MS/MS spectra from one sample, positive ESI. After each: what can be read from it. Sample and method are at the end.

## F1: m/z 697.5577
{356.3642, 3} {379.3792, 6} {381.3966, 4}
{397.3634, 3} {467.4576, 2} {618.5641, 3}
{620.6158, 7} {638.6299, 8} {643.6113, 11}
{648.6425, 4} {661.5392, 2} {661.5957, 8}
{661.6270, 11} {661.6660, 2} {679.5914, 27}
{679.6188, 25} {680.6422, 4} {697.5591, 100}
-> Likely inorganic or metal-containing ion. This scan alone may not settle the call. (p = 0.72). tR 11.8 min.

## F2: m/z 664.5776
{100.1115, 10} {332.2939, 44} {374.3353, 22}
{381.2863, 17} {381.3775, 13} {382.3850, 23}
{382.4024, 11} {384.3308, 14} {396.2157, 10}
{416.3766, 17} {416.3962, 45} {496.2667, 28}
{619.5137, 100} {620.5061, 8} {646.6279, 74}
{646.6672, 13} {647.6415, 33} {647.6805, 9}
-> Tentative composition C41H76NO5+. The selected precursor is its M+2 isotope peak. tR 11.6 min.

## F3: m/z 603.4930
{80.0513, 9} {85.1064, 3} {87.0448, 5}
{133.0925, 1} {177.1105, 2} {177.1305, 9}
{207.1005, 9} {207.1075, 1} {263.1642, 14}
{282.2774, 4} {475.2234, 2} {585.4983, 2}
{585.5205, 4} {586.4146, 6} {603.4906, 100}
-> Composition C36H68NaO5+; not identified further. This ion alone may not settle the call. tR 11.7 min.

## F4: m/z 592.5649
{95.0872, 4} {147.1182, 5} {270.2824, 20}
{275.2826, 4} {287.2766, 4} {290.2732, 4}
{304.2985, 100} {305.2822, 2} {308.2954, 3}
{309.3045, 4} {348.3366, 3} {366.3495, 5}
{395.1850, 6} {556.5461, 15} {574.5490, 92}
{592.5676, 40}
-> Likely the lipid Cer 38:2;O2 (C38H73NO3, [M+H]+). (p = 0.74). tR 11.9 min.
Annotated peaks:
592.5676 = C38H74NO3+ (precursor)
556.5461 = C38H70NO+ loss of 2 H2O
304.2985 = C21H38N+
147.1182 = C11H15+
95.0872 = C7H11+

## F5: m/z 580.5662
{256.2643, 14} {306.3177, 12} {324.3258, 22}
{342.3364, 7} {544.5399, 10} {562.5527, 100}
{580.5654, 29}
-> A weak lead: Cer 37:1;O2, C37H73NO3, [M+H]+. (p = 0.54). tR 11.8 min.
Annotated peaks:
580.5654 = C37H74NO3+ (precursor)
562.5527 = C37H72NO2+ loss of H2O
342.3364 = C21H44NO2+
324.3258 = C21H42NO+
306.3177 = C21H40N+
256.2643 = C16H34NO+

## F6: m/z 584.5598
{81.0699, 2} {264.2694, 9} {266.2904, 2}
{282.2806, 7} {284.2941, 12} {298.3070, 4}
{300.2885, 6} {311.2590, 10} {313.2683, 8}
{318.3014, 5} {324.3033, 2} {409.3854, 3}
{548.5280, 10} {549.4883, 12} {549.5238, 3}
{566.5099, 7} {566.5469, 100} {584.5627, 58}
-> C36H74NO4+; most likely C36H73NO4 as [M+H]+. No structure assigned. Class: Sphingolipids. (p = 0.98). tR 11.6 min.
Annotated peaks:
584.5627 = C36H74NO4+ (precursor)
566.5469 = C36H72NO3+ loss of H2O
318.3014 = C18H40NO3+
311.2590 = C19H35O3+
300.2885 = C18H38NO2+
284.2941 = C18H38NO+
282.2806 = C18H36NO+
264.2694 = C18H34N+

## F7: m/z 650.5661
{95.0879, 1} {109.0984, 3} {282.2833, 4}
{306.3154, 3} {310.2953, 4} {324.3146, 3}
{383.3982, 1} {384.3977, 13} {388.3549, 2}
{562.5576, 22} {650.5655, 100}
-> Likely the lipid Cer 38:0;O4 (C38H77NO5, [M+Na]+). This ion alone may not settle the call. (p = 0.86). tR 11.8 min.
Annotated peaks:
650.5655 = C38H77NNaO5+ (precursor)
388.3549 = C24H47NNaO+

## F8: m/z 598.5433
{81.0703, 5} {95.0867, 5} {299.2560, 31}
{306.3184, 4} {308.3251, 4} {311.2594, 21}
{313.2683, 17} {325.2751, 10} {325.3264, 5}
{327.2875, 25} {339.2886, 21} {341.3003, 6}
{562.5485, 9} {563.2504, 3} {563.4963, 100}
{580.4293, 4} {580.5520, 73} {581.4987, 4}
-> Composition C36H72NO5+; not identified further. tR 11.7 min.

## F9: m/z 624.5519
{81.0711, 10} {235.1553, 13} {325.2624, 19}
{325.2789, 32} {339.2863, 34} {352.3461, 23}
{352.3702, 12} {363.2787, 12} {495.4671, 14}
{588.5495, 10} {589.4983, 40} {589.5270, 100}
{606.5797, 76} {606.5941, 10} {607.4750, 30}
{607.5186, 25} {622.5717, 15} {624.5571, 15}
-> Tentative composition C38H74NO5+. tR 11.6 min.

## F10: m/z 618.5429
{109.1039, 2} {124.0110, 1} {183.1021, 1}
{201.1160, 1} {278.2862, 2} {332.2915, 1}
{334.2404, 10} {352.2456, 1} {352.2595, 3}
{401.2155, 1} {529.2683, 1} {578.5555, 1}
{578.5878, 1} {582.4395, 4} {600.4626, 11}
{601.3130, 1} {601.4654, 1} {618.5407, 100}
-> Composition C37H73NNaO4+; not identified further. This ion alone may not settle the call. tR 11.6 min.

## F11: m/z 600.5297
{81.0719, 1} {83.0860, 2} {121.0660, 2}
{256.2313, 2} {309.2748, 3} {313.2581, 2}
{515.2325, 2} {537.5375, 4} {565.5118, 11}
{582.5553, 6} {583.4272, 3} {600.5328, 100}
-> Composition C37H71NNaO3+; not identified further. This ion alone may not settle the call. tR 11.7 min.

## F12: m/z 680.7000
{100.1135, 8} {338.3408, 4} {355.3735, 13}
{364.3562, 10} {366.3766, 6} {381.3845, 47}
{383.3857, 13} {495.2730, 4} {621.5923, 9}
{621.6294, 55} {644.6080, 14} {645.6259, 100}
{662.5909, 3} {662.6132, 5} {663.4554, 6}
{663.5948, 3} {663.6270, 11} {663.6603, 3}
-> Losses from the precursor: C3H9N to 621.6294. Small ions: 100.1135 C6H14N+. tR 11.9 min.

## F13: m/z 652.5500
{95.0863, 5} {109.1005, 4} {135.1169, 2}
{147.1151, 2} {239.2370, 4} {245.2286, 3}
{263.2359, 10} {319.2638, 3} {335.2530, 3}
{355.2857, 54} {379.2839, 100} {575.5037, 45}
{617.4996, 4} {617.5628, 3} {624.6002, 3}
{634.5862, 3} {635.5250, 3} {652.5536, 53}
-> Tentative composition C39H74NO6+. tR 11.7 min.
Annotated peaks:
652.5536 = C39H74NO6+ (precursor)
575.5037 = C37H67O4+ loss of C2H7NO2
379.2839 = C23H39O4+
355.2857 = C21H39O4+
263.2359 = C18H31O+
239.2370 = C16H31O+
95.0863 = C7H11+

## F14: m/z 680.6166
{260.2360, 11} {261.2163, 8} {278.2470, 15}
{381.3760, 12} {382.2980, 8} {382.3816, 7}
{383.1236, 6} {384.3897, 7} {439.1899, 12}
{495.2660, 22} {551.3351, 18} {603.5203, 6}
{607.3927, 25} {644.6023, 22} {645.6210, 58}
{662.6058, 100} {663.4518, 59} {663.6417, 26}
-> Tentative composition C42H82NO5+. tR 11.7 min.

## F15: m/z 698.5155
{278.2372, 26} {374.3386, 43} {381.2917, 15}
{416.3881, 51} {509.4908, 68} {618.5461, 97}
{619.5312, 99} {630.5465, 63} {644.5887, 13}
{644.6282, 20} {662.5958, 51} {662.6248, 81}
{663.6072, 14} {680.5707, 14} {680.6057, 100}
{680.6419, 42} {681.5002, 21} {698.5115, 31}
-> Losses from the precursor: HPO3 to 618.5461. tR 11.7 min.

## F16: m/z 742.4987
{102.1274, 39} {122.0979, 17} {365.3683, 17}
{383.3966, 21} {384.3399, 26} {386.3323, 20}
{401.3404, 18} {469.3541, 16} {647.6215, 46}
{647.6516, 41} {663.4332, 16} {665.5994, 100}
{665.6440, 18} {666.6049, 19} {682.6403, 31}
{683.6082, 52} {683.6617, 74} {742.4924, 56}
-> Small ions: 122.0979 C8H12N+, 102.1274 C6H16N+. tR 11.8 min.

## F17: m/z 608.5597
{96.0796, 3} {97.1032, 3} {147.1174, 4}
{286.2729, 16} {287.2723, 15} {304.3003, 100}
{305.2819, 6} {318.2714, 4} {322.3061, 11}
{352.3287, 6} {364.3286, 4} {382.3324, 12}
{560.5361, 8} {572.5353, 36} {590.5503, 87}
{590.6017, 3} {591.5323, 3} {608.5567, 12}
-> Likely the lipid Cer 38:2;O3 (C38H73NO4, [M+H]+). (p = 0.83). tR 11.7 min.
Annotated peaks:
608.5567 = C38H74NO4+ (precursor)
590.5503 = C38H72NO3+ loss of H2O
560.5361 = C37H70NO2+ loss of CH4O2
382.3324 = C23H44NO3+
305.2819 = C21H37O+
304.3003 = C21H38N+
287.2723 = C21H35+
286.2729 = C17H36NO2+

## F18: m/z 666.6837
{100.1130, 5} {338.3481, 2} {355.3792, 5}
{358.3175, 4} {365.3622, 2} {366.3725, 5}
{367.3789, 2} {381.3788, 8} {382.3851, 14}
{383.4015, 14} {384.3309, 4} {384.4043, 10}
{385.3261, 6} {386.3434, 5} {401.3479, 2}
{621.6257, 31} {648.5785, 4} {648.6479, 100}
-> Losses from the precursor: C2H7N to 621.6257. Small ions: 100.1130 C6H14N+. tR 11.8 min.

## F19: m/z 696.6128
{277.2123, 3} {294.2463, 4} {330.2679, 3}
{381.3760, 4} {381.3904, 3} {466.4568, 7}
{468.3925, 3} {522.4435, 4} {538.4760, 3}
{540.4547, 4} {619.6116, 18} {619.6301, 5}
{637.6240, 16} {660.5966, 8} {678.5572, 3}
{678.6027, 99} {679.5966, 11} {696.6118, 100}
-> Tentative composition C42H82NO6+. (p = 0.68). tR 11.7 min.
Annotated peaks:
696.6118 = C42H82NO6+ (precursor)
678.6027 = C42H80NO5+ loss of H2O
660.5966 = C42H78NO4+ loss of 2 H2O

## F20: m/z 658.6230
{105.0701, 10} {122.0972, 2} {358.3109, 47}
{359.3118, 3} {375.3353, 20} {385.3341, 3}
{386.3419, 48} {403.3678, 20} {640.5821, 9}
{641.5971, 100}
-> Tentative composition C42H80N3O2+. (p = 0.65). tR 11.8 min.
Annotated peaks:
641.5971 = C42H77N2O2+ loss of NH3
403.3678 = C26H47N2O+
386.3419 = C26H44NO+
375.3353 = C24H43N2O+
358.3109 = C24H40NO+
105.0701 = C8H9+
Possible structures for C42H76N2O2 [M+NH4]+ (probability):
CCCCCCCCCCCCCCCCCC(=O)NCc1cccc(CNC(=O)CCCCCCCCCCCCCCC)c1 (in silico) 20%
other 80%

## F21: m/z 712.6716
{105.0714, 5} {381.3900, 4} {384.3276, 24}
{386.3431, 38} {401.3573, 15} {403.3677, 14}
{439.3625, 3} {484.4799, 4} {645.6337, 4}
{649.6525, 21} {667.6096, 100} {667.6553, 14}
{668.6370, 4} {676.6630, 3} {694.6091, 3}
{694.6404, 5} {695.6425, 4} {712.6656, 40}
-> Losses from the precursor: CH3NO to 667.6553, C2H7N to 667.6096. Candidate ion formulas, none certain: C46H86N3O2+ (86% of fragment height). Top candidate: [M+H]+ of C46H85N3O2. Under C46H86N3O2+: assigned ions: 695.6425 C46H83N2O2+, 667.6553 C45H83N2O+, 667.6096 C44H79N2O2+, 645.6337 C42H81N2O2+, 403.3677 C26H47N2O+, 401.3573 C26H45N2O+, 386.3431 C26H44NO+, 384.3276 C26H42NO+, 105.0714 C8H9+. tR 11.8 min.

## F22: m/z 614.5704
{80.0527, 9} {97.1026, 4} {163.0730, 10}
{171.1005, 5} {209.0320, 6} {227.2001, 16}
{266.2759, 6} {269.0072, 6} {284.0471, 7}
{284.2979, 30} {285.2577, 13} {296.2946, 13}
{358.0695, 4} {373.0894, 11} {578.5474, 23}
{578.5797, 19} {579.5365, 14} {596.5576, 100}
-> A weak lead: Cer 37:0;O4, C37H75NO5, [M+H]+. (p = 0.59). tR 11.6 min.
Annotated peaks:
596.5576 = C37H74NO4+ loss of H2O
579.5365 = C37H71O4+ loss of H2O + NH3
578.5474 = C37H72NO3+ loss of 2 H2O
296.2946 = C19H38NO+
285.2577 = C21H33+
284.2979 = C18H38NO+
227.2001 = C14H27O2+
171.1005 = C9H15O3+

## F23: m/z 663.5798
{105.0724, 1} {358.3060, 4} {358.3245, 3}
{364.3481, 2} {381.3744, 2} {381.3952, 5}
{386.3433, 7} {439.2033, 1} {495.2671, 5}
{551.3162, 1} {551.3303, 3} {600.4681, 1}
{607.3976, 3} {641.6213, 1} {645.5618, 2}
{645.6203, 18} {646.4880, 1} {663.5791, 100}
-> Tentative composition C42H76N2NaO2+. This ion alone may not settle the call. tR 11.8 min.

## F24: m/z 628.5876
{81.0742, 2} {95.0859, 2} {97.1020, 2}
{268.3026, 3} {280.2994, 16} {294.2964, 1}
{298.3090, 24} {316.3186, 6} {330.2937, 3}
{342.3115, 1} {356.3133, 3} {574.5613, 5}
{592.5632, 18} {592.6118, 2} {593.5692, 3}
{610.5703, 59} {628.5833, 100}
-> Composition C38H78NO5+; not identified further. Class: Sphingolipids. (p = 1.00). tR 11.7 min.
Annotated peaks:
628.5833 = C38H78NO5+ (precursor)
592.5632 = C38H74NO3+ loss of 2 H2O
574.5613 = C38H72NO2+ loss of 3 H2O
356.3133 = C21H42NO3+
316.3186 = C19H42NO2+
298.3090 = C19H40NO+
280.2994 = C19H38N+
268.3026 = C18H38N+
95.0859 = C7H11+

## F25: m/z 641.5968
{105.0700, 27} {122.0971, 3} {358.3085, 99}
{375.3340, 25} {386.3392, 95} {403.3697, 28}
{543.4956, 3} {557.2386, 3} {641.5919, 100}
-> Candidate ion formulas, none certain: C42H77N2O2+ (77% of fragment height). tR 11.8 min.

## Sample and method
Source given for the study: unidentified soil organisms
Instrument: TripleTOF 5600
Study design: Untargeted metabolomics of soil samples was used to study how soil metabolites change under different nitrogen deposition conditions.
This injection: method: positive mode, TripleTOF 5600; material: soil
Dataset: Nitrogen deposition soil samples
Repository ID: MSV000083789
